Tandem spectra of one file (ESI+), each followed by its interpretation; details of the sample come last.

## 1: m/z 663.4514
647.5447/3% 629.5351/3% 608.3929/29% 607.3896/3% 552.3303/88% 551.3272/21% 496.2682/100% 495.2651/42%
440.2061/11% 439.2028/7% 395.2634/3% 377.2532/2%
[M+H]+ of C42H63O4P, probably Tris(2,4-di-tert-butylphenyl)phosphate, CC(C)(C)c1ccc(OP(=O)(Oc2ccc(C(C)(C)C)cc2C(C)(C)C)Oc2ccc(C(C)(C)C)cc2C(C)(C)C)c(C(C)(C)C)c1. Some main peaks are unassigned, so the spectrum may be mixed. Retention 21.4 min.

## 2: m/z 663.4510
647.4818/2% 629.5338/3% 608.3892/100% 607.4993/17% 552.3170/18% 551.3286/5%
Ion formula C42H64O4P+; adduct and structure open. This scan alone may not settle the call. Some main peaks are unassigned, so the spectrum may be mixed. Retention 21.1 min.

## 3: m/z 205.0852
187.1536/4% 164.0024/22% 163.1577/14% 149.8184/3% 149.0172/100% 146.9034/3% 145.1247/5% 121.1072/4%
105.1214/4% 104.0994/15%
Ion formula probably C12H13O3+. This scan alone may not settle the call. Some main peaks are unassigned, so the spectrum may be mixed. Retention 21.9 min.

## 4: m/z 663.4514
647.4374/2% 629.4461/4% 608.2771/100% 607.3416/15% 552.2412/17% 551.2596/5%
Ion formula C42H64O4P+; adduct and structure open. This scan alone may not settle the call. Some main peaks are unassigned, so the spectrum may be mixed. Retention 21.2 min.

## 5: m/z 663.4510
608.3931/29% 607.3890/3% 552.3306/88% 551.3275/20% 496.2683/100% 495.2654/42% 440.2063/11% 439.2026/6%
[M+H]+ of C42H63O4P, probably Tris(2,4-di-tert-butylphenyl)phosphate, CC(C)(C)c1ccc(OP(=O)(Oc2ccc(C(C)(C)C)cc2C(C)(C)C)Oc2ccc(C(C)(C)C)cc2C(C)(C)C)c(C(C)(C)C)c1. Some main peaks are unassigned, so the spectrum may be mixed. Retention 20.9 min.

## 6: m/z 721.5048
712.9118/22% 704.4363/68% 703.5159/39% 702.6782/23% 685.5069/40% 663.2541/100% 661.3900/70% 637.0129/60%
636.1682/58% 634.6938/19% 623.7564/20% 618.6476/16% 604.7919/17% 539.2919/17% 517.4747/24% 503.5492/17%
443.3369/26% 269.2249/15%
Ion formula probably C38H73O12+. This scan alone may not settle the call. Retention 21.3 min.

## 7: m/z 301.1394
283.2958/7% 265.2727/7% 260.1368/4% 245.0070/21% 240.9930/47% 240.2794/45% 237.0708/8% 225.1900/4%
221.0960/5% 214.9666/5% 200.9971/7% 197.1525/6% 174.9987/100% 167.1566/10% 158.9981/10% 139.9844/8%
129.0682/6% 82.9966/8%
Ion formula C16H22NaO4+; adduct and structure open. This ion alone may not settle the call. Retention 21.8 min.

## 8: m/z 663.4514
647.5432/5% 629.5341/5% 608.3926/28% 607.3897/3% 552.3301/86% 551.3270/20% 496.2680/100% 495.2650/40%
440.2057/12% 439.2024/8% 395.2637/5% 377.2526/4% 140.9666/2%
[M+H]+ of C42H63O4P, probably Tris(2,4-di-tert-butylphenyl)phosphate, CC(C)(C)c1ccc(OP(=O)(Oc2ccc(C(C)(C)C)cc2C(C)(C)C)Oc2ccc(C(C)(C)C)cc2C(C)(C)C)c(C(C)(C)C)c1. Some main peaks are unassigned, so the spectrum may be mixed. Retention 21.9 min.

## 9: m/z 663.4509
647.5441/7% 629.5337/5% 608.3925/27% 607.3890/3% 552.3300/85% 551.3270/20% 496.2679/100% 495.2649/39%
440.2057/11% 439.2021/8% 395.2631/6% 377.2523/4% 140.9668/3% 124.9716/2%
[M+H]+ of C42H63O4P, probably Tris(2,4-di-tert-butylphenyl)phosphate, CC(C)(C)c1ccc(OP(=O)(Oc2ccc(C(C)(C)C)cc2C(C)(C)C)Oc2ccc(C(C)(C)C)cc2C(C)(C)C)c(C(C)(C)C)c1. Some main peaks are unassigned, so the spectrum may be mixed. Retention 22.1 min.

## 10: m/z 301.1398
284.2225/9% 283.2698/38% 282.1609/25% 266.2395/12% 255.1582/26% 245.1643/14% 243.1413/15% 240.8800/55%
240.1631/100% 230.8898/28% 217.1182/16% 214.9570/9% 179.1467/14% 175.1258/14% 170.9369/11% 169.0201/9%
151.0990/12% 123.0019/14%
Ion formula probably C16H22NaO4+. This ion alone may not settle the call. Retention 21.3 min.

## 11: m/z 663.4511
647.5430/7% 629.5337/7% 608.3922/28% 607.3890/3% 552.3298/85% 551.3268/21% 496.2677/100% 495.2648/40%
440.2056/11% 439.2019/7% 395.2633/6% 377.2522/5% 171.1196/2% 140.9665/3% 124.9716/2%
[M+H]+ of C42H63O4P, probably Tris(2,4-di-tert-butylphenyl)phosphate, CC(C)(C)c1ccc(OP(=O)(Oc2ccc(C(C)(C)C)cc2C(C)(C)C)Oc2ccc(C(C)(C)C)cc2C(C)(C)C)c(C(C)(C)C)c1. Some main peaks are unassigned, so the spectrum may be mixed. Retention 22.2 min.

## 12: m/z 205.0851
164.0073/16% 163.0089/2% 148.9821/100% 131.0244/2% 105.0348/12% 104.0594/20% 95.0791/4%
Ion formula probably C12H13O3+. This scan alone may not settle the call. Some main peaks are unassigned, so the spectrum may be mixed. Retention 21.8 min.

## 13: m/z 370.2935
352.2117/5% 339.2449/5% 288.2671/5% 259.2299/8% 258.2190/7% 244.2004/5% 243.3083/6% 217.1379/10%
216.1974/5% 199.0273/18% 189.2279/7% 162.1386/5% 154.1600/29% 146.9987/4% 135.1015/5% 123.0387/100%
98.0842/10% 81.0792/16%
Fragments with one fitting formula: 154.1600 C10H20N+, 135.1015 C6H15O3+. Retention 21.8 min.

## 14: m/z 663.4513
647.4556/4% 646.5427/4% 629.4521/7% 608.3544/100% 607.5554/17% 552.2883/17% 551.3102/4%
Ion formula C42H64O4P+; adduct and structure open. This scan alone may not settle the call. Some main peaks are unassigned, so the spectrum may be mixed. Retention 21.6 min.

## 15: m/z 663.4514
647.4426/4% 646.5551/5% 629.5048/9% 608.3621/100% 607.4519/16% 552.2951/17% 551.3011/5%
Ion formula C42H64O4P+; adduct and structure open. This scan alone may not settle the call. Some main peaks are unassigned, so the spectrum may be mixed. Retention 21.9 min.

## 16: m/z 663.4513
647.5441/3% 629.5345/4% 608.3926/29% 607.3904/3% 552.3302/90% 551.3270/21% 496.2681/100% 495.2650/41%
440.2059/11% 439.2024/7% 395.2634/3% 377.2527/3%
[M+H]+ of C42H63O4P, probably Tris(2,4-di-tert-butylphenyl)phosphate, CC(C)(C)c1ccc(OP(=O)(Oc2ccc(C(C)(C)C)cc2C(C)(C)C)Oc2ccc(C(C)(C)C)cc2C(C)(C)C)c(C(C)(C)C)c1. Some main peaks are unassigned, so the spectrum may be mixed. Retention 21.6 min.

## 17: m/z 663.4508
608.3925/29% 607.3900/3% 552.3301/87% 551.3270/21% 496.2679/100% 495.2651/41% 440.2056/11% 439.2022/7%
[M+H]+ of C42H63O4P, probably Tris(2,4-di-tert-butylphenyl)phosphate, CC(C)(C)c1ccc(OP(=O)(Oc2ccc(C(C)(C)C)cc2C(C)(C)C)Oc2ccc(C(C)(C)C)cc2C(C)(C)C)c(C(C)(C)C)c1. Some main peaks are unassigned, so the spectrum may be mixed. Retention 20.7 min.

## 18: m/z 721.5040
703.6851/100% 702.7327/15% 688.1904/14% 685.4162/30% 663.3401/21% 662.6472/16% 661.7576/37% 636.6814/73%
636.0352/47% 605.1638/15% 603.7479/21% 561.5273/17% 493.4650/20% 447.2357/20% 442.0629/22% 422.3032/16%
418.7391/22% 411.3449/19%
Ion formula probably C38H73O12+. This scan alone may not settle the call. Retention 21.5 min.

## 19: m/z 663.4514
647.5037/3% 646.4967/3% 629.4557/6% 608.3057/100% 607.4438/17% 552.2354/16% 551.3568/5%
Ion formula C42H64O4P+; adduct and structure open. This scan alone may not settle the call. Some main peaks are unassigned, so the spectrum may be mixed. Retention 21.4 min.

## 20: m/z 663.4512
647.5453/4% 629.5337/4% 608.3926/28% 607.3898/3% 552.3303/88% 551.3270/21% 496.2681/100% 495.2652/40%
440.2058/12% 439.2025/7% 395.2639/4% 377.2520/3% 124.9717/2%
[M+H]+ of C42H63O4P, probably Tris(2,4-di-tert-butylphenyl)phosphate, CC(C)(C)c1ccc(OP(=O)(Oc2ccc(C(C)(C)C)cc2C(C)(C)C)Oc2ccc(C(C)(C)C)cc2C(C)(C)C)c(C(C)(C)C)c1. Some main peaks are unassigned, so the spectrum may be mixed. Retention 21.7 min.

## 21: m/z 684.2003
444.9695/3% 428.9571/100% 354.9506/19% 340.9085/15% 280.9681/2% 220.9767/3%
Likely siloxane background ion. This scan alone may not settle the call. (p = 0.93). Retention 21.4 min.

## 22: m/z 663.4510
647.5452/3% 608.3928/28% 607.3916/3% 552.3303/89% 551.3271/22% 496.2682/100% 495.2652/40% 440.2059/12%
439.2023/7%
[M+H]+ of C42H63O4P, probably Tris(2,4-di-tert-butylphenyl)phosphate, CC(C)(C)c1ccc(OP(=O)(Oc2ccc(C(C)(C)C)cc2C(C)(C)C)Oc2ccc(C(C)(C)C)cc2C(C)(C)C)c(C(C)(C)C)c1. Some main peaks are unassigned, so the spectrum may be mixed. Retention 21.0 min.

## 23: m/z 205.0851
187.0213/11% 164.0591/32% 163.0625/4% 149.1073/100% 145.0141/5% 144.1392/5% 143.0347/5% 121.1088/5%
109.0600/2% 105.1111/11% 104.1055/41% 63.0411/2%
No confident match or formula. Retention 22.2 min.

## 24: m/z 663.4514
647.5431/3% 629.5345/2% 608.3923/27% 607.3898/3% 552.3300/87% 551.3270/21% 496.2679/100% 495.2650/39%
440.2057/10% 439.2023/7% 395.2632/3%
[M+H]+ of C42H63O4P, probably Tris(2,4-di-tert-butylphenyl)phosphate, CC(C)(C)c1ccc(OP(=O)(Oc2ccc(C(C)(C)C)cc2C(C)(C)C)Oc2ccc(C(C)(C)C)cc2C(C)(C)C)c(C(C)(C)C)c1. Some main peaks are unassigned, so the spectrum may be mixed. Retention 21.2 min.

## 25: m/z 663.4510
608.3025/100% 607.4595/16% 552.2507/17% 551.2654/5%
Ion formula C42H64O4P+; adduct and structure open. This scan alone may not settle the call. Some main peaks are unassigned, so the spectrum may be mixed. Retention 20.9 min.

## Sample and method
Mass spectrometer: LTQ Velos ETD
Study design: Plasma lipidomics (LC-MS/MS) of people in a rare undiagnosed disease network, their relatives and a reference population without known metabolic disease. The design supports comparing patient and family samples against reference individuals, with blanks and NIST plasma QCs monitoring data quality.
Run type: blank
Method: LC-MS/MS lipidomics positive mode
Study: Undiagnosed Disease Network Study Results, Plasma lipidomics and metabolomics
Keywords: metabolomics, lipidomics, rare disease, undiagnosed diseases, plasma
